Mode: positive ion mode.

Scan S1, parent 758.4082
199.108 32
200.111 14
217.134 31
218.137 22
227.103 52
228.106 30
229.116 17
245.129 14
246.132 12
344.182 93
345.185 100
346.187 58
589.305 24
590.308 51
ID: Ion C37H56N7O10+, likely [M+H]+ of C37H55N7O10; structure open. Class: Carboxylic acids and derivatives. A better scan would help confirm this. (p = 0.82). RT 291 s.
Fragment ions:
- 590.308 = C30H44N3O9+ loss of C7H12N4O
- 345.185 = C24H25O2+
- 245.129 = C14H17N2O2+
- 229.116 = C8H15N5O3+•
- 227.103 = C10H15N2O4+
- 217.134 = C13H17N2O+
- 199.108 = C9H15N2O3+
Candidates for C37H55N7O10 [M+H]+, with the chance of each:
- 18% CC(NC(=O)C(N)C(C)C)C(=O)N1CCCC1C(=O)NC(Cc1ccccc1)C(=O)N1CCCC1C(=O)NC(CCC(=O)O)C(=O)NC(C(=O)O)C(C)C (in silico)
- 82% none of these

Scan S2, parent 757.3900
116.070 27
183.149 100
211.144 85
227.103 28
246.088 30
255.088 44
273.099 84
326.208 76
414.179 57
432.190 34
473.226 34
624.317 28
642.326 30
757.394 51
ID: Fragments with one fitting formula: 116.070 C5H10NO2+. Candidate ion formulas, none certain: C40H57N2O12+ (100% of fragment height). RT 287 s.

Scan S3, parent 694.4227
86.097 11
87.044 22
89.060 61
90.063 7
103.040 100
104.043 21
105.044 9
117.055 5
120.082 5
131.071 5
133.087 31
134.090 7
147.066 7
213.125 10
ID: Fragments with one fitting formula: 103.040 C4H7O3+, 89.060 C4H9O2+, 87.044 C4H7O2+, 86.097 C5H12N+. Often a marker: 89.060 (polyethylene glycol unit); isomers are possible. RT 314 s.

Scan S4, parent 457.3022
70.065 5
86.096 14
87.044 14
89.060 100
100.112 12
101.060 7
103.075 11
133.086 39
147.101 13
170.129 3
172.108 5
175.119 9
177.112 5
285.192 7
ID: Fragments with one fitting formula: 147.101 C7H15O3+, 103.075 C5H11O2+, 101.060 C5H9O2+, 100.112 C6H14N+, 89.060 C4H9O2+, 87.044 C4H7O2+, 86.096 C5H12N+. Often a marker: 89.060 (polyethylene glycol unit); isomers are possible. Candidate ion formulas, none certain: C22H41N4O6+ (100% of fragment height). RT 290 s.

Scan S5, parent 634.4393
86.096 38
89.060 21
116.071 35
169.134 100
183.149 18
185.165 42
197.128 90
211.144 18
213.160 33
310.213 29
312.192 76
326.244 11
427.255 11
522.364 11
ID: Composition C29H64NO13+; not identified further. A better scan would help confirm this. Much of the strong signal is not assigned to this ion. RT 320 s.

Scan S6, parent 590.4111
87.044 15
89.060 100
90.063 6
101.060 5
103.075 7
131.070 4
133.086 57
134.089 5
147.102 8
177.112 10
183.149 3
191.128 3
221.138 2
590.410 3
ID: Ion C27H60NO12+, likely [M+NH4]+ of C27H56O12; structure open. Class: Organooxygen compounds. (p = 0.75). RT 315 s.
Fragment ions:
- 590.410 = precursor
- 177.112 = C8H17O4+
- 147.102 = C7H15O3+
- 103.075 = C5H11O2+
- 101.060 = C5H9O2+
- 89.060 = C4H9O2+
- 87.044 = C4H7O2+
Candidates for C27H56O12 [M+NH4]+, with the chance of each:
- 13% CC(CO)OCC(C)OCC(C)OCC(C)OCC(C)OCCOCCOCCOCCOCCOCCO (in silico)
- 7% CCC(C)COCCOCCOCCOCCOCCOCCOCCOCCOCCOCCOCCO
- 3% CCCCCOCCOCCOCCOCCOCCOCCOCCOCCOCCOCCOCCO
- 77% none of these

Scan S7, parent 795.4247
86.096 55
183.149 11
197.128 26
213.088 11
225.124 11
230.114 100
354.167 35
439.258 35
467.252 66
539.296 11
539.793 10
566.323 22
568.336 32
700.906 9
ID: Ion formula probably C36H59N8O12+. (p = 0.73). RT 301 s.
Fragment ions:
- 566.323 = C32H44N3O6+
- 225.124 = C11H17N2O3+
- 197.128 = C10H17N2O2+
- 183.149 = C10H19N2O+
- 86.096 = C5H12N+

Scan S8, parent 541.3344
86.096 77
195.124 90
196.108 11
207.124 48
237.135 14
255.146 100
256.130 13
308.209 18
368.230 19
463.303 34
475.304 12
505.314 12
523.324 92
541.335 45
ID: Ion formula probably C25H45N6O7+. Another ion of the same compound would help confirm this. (p = 0.61). RT 291 s.
Fragment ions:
- 541.335 = precursor
- 523.324 = C25H43N6O6+ loss of H2O
- 505.314 = C25H41N6O5+ loss of 2 H2O
- 475.304 = C24H39N6O4+ loss of CH6O3
- 463.303 = C23H39N6O4+ loss of C2H6O3
- 368.230 = C17H30N5O4+ loss of C8H15NO3
- 308.209 = C15H26N5O2+
- 256.130 = C11H18N3O4+
- 255.146 = C11H19N4O3+
- 237.135 = C11H17N4O2+
- 207.124 = C10H15N4O+
- 196.108 = C9H14N3O2+
- 195.124 = C9H15N4O+
- 86.096 = C5H12N+

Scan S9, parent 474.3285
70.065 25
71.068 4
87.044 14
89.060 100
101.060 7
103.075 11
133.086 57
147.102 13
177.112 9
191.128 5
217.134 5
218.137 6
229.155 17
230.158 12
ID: Composition C21H48NO10+; not identified further. Class: Organooxygen compounds. A better scan would help confirm this. (p = 0.94). RT 290 s.
Fragment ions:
- 191.128 = C9H19O4+
- 177.112 = C8H17O4+
- 147.102 = C7H15O3+
- 103.075 = C5H11O2+
- 101.060 = C5H9O2+
- 89.060 = C4H9O2+
- 87.044 = C4H7O2+

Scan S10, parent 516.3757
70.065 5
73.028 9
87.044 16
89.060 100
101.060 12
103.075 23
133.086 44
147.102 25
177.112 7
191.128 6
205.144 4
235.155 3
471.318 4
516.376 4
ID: Ion C24H54NO10+, likely [M+NH4]+ of C24H50O10; structure open. (p = 0.83). RT 320 s.
Fragment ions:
- 516.376 = precursor
- 471.318 = C22H47O10+ loss of C2H7N
- 205.144 = C10H21O4+
- 191.128 = C9H19O4+
- 177.112 = C8H17O4+
- 147.102 = C7H15O3+
- 103.075 = C5H11O2+
- 101.060 = C5H9O2+
- 89.060 = C4H9O2+
- 87.044 = C4H7O2+
- 73.028 = C3H5O2+

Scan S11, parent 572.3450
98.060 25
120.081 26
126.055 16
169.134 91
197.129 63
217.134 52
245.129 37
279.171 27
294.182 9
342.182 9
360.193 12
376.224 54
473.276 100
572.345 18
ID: Tentatively CC(C)CC(NC(=O)C(Cc1ccccc1)NC(=O)C1CCCN1C(=O)C1CCCN1C(=O)C(N)C(C)C)C(=O)O or a related isomer (C30H45N5O6, [M+H]+). (p = 0.57). RT 314 s.
Fragment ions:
- 572.345 = precursor
- 473.276 = C25H37N4O5+ loss of C5H9NO
- 360.193 = C19H26N3O4+
- 342.182 = C19H24N3O3+
- 294.182 = C15H24N3O3+
- 279.171 = C15H23N2O3+
- 245.129 = C14H17N2O2+
- 217.134 = C13H17N2O+
- 197.129 = C10H17N2O2+
- 169.134 = C9H17N2O+
- 126.055 = C6H8NO2+
- 120.081 = C8H10N+
- 98.060 = C5H8NO+
Candidates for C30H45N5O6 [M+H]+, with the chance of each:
- 57% CC(C)CC(NC(=O)C(Cc1ccccc1)NC(=O)C1CCCN1C(=O)C1CCCN1C(=O)C(N)C(C)C)C(=O)O
- 5% CCC(C)C(NC(=O)C(Cc1ccccc1)NC(=O)C1CCCN1C(=O)C1CCCN1C(=O)C(N)C(C)C)C(=O)O (in silico)
- 38% none of these

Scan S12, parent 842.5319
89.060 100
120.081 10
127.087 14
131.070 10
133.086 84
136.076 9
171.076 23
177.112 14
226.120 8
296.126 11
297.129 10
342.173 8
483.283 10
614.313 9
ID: Ion formula probably C37H80NO19+. (p = 0.53). RT 316 s.
Fragment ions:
- 297.129 = C22H17O+
- 296.126 = C15H20O6+•
- 177.112 = C8H17O4+
- 131.070 = C6H11O3+
- 89.060 = C4H9O2+
Candidates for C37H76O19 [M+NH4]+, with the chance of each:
- 35% COCCOCCOCCOCCOCCOCCOCCOCCOCCOCCOCCOCCOCCOCCOCCOCCOCCOCCO
- 65% none of these

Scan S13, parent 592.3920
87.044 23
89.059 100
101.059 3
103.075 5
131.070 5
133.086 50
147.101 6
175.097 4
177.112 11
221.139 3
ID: Ion C26H58NO13+, likely [M+NH4]+ of C26H54O13; structure open. Class: Organooxygen compounds. (p = 0.76). RT 290 s.
Fragment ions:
- 177.112 = C8H17O4+
- 147.101 = C7H15O3+
- 131.070 = C6H11O3+
- 103.075 = C5H11O2+
- 89.059 = C4H9O2+
- 87.044 = C4H7O2+
Candidates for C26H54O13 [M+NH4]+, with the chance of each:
- 43% CCOCCOCCOCCOCCOCCOCCOCCOCCOCCOCCOCCOCCO
- 5% OCCOCCOCCOCCOCCOCCCCOCCOCCOCCOCCOCCOCCO
- 52% none of these

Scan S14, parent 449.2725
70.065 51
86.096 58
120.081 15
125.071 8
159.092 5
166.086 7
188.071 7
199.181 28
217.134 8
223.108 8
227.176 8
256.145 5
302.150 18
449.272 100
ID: Fragments with one fitting formula: 159.092 C10H11N2+, 125.071 C6H9N2O+, 120.081 C8H10N+, 86.096 C5H12N+, 70.065 C4H8N+. Often a marker: 120.081 (phenylalanine immonium), 86.096 (leucine or isoleucine immonium), 70.065 (proline immonium); isomers are possible. Candidate ion formulas, none certain: C18H37N6O7+ (96% of fragment height). RT 311 s.

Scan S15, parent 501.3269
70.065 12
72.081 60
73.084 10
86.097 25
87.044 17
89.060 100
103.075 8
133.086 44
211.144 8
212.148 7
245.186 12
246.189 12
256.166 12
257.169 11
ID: Fragments with one fitting formula: 103.075 C5H11O2+, 89.060 C4H9O2+, 87.044 C4H7O2+, 86.097 C5H12N+, 72.081 C4H10N+, 70.065 C4H8N+. Often a marker: 89.060 (polyethylene glycol unit), 86.097 (leucine or isoleucine immonium); isomers are possible. RT 299 s.

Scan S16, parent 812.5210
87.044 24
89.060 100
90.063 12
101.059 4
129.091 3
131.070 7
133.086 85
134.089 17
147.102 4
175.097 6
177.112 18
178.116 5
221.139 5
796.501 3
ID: Ion C36H78NO18+, likely [M+NH4]+ of C36H74O18; structure open. Class: Organooxygen compounds. A better scan would help confirm this. (p = 0.84). RT 327 s.
Fragment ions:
- 221.139 = C10H21O5+
- 177.112 = C8H17O4+
- 175.097 = C8H15O4+
- 147.102 = C7H15O3+
- 131.070 = C6H11O3+
- 89.060 = C4H9O2+
- 87.044 = C4H7O2+
Candidates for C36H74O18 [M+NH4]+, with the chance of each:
- 29% CCC(COCCOCCOCCOCCOCCO)(COCCOCCOCCOCCOCCO)COCCOCCOCCOCCOCCO
- 4% CCC(COCCOCCOCCOCCO)(COCCOCCOCCOCCO)COCCOCCOCCOCCOCCOCCOCCO (in silico)
- 3% CCC(CO)(COCCOCCOCCOCCOCCOCCOCCO)COCCOCCOCCOCCOCCOCCOCCOCCO (in silico)
- 64% none of these

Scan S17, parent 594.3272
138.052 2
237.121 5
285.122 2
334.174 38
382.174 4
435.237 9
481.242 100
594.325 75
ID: Tentatively CC(C)CC(NC(=O)C(Cc1ccccc1)NC(=O)C1CCCN1C(=O)C1CCCN1C(=O)C(N)C(C)C)C(=O)O or a related isomer (C30H45N5O6, [M+Na]+). Class: Polypeptides. (p = 0.52). RT 320 s.
Fragment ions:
- 594.325 = precursor
- 481.242 = C24H34N4NaO5+ loss of C6H11NO
- 435.237 = C23H32N4NaO3+ loss of C7H13NO3
- 382.174 = C19H25N3NaO4+
- 334.174 = C15H25N3NaO4+
- 237.121 = C10H18N2NaO3+
Candidates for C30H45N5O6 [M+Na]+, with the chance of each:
- 37% CC(C)CC(NC(=O)C(Cc1ccccc1)NC(=O)C1CCCN1C(=O)C1CCCN1C(=O)C(N)C(C)C)C(=O)O
- 7% CCC(C)C(NC(=O)C(Cc1ccccc1)NC(=O)C1CCCN1C(=O)C1CCCN1C(=O)C(N)C(C)C)C(=O)O (in silico)
- 56% none of these

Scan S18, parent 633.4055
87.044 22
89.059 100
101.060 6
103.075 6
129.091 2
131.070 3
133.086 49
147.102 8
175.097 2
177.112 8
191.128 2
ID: Ion formula probably C29H61O14+. (p = 0.72). RT 322 s.
Fragment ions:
- 177.112 = C8H17O4+
- 147.102 = C7H15O3+
- 103.075 = C5H11O2+
- 101.060 = C5H9O2+
- 89.059 = C4H9O2+
- 87.044 = C4H7O2+

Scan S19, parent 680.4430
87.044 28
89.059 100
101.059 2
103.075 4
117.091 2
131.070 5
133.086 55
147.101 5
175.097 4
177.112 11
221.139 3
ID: Tentatively OCCOCCOCCOCCOCCOCCOCCCCOCCOCCOCCOCCOCCOCCOCCO or a related isomer (C30H62O15, [M+NH4]+). Class: Organooxygen compounds. (p = 0.52). RT 304 s.
Fragment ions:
- 177.112 = C8H17O4+
- 175.097 = C8H15O4+
- 147.101 = C7H15O3+
- 131.070 = C6H11O3+
- 89.059 = C4H9O2+
- 87.044 = C4H7O2+
Candidates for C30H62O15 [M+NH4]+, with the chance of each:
- 30% CCOCCOCCOCCOCCOCCOCCOCCOCCOCCOCCOCCOCCOCCOCCO
- 17% OCCOCCOCCOCCOCCOCCOCCCCOCCOCCOCCOCCOCCOCCOCCO
- 53% none of these

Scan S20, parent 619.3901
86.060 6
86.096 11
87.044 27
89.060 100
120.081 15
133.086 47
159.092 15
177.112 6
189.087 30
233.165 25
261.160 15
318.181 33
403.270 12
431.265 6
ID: Fragments with one fitting formula: 159.092 C10H11N2+, 120.081 C8H10N+, 89.060 C4H9O2+, 87.044 C4H7O2+, 86.096 C5H12N+, 86.060 C4H8NO+. Often a marker: 159.092 (tryptophan immonium), 120.081 (phenylalanine immonium), 89.060 (polyethylene glycol unit); isomers are possible. RT 298 s.

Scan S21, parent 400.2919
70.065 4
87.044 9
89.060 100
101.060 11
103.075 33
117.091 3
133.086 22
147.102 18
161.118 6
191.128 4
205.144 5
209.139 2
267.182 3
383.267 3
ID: Ion C18H42NO8+, likely [M+NH4]+ of C18H38O8; structure open. Class: Organooxygen compounds. (p = 0.85). RT 301 s.
Fragment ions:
- 205.144 = C10H21O4+ loss of C8H21NO4
- 161.118 = C8H17O3+
- 147.102 = C7H15O3+
- 103.075 = C5H11O2+
- 101.060 = C5H9O2+
- 89.060 = C4H9O2+
- 87.044 = C4H7O2+

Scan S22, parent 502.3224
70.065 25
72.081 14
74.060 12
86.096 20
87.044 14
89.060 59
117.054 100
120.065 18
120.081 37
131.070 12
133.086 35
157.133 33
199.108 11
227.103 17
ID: Composition C22H48NO11+; not identified further. A better scan would help confirm this. (p = 0.97). RT 325 s.
Fragment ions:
- 131.070 = C6H11O3+
- 117.054 = C5H9O3+
- 89.060 = C4H9O2+
- 87.044 = C4H7O2+

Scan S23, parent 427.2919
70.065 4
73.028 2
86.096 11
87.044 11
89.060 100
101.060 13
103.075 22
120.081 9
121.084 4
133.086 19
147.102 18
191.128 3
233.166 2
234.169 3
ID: Fragments with one fitting formula: 147.102 C7H15O3+, 120.081 C8H10N+, 103.075 C5H11O2+, 101.060 C5H9O2+, 89.060 C4H9O2+, 87.044 C4H7O2+, 86.096 C5H12N+. Often a marker: 89.060 (polyethylene glycol unit); isomers are possible. Candidate ion formulas, none certain: C21H39N4O5+ (97% of fragment height). RT 315 s.

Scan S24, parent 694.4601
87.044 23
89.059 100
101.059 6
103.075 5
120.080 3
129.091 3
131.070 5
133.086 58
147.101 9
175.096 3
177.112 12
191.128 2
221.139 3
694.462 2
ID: Ion C31H68NO15+, likely [M+NH4]+ of C31H64O15; structure open. Class: Organooxygen compounds. (p = 0.85). RT 327 s.
Fragment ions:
- 694.462 = precursor
- 177.112 = C8H17O4+
- 147.101 = C7H15O3+
- 131.070 = C6H11O3+
- 103.075 = C5H11O2+
- 101.059 = C5H9O2+
- 89.059 = C4H9O2+
- 87.044 = C4H7O2+

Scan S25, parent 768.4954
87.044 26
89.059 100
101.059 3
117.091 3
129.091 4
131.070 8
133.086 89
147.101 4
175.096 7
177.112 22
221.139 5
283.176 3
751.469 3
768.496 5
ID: Ion C34H74NO17+, likely [M+NH4]+ of C34H70O17; structure open. Class: Organooxygen compounds. (p = 0.90). RT 321 s.
Fragment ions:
- 768.496 = precursor
- 221.139 = C10H21O5+
- 177.112 = C8H17O4+
- 175.096 = C8H15O4+
- 131.070 = C6H11O3+
- 89.059 = C4H9O2+
- 87.044 = C4H7O2+
Candidates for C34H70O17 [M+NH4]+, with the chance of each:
- 7% CCC(CO)(COCCOCCOCCOCCOCCOCCOCCO)COCCOCCOCCOCCOCCOCCOCCO (in silico)
- 4% CCC(COCCOCCOCCOCCO)(COCCOCCOCCOCCOCCO)COCCOCCOCCOCCOCCO (in silico)
- 89% none of these

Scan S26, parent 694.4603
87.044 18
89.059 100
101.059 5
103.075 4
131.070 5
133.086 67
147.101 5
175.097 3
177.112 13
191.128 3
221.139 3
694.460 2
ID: Ion C31H68NO15+, likely [M+NH4]+ of C31H64O15; structure open. Class: Organooxygen compounds. (p = 0.85). RT 334 s.
Fragment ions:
- 694.460 = precursor
- 177.112 = C8H17O4+
- 147.101 = C7H15O3+
- 131.070 = C6H11O3+
- 101.059 = C5H9O2+
- 89.059 = C4H9O2+
- 87.044 = C4H7O2+

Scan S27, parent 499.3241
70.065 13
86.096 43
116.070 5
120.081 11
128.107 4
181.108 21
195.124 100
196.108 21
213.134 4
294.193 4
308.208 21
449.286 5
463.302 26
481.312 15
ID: Precursor loses H2O to 481.312, 2 H2O to 463.302. Fragments with one fitting formula: 120.081 C8H10N+, 116.070 C5H10NO2+, 86.096 C5H12N+, 70.065 C4H8N+. Often a marker: 86.096 (leucine or isoleucine immonium); isomers are possible. RT 298 s.

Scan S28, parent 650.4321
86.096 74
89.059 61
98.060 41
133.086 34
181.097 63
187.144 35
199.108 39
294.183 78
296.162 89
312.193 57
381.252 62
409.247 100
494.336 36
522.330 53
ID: Composition C29H64NO14+; not identified further. A better scan would help confirm this. RT 333 s.

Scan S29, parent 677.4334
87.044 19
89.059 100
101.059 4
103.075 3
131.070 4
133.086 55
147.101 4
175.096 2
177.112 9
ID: Ion formula probably C31H65O15+. Class: Organooxygen compounds. (p = 0.69). RT 334 s.
Fragment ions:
- 177.112 = C8H17O4+
- 147.101 = C7H15O3+
- 131.070 = C6H11O3+
- 101.059 = C5H9O2+
- 89.059 = C4H9O2+
- 87.044 = C4H7O2+

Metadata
Source: Burkholderia
Acquired on: Orbitrap ID-X
Method: Orbitrap ID-X LC-MS/MS
Extract: XAD resin
Medium: M20
Study: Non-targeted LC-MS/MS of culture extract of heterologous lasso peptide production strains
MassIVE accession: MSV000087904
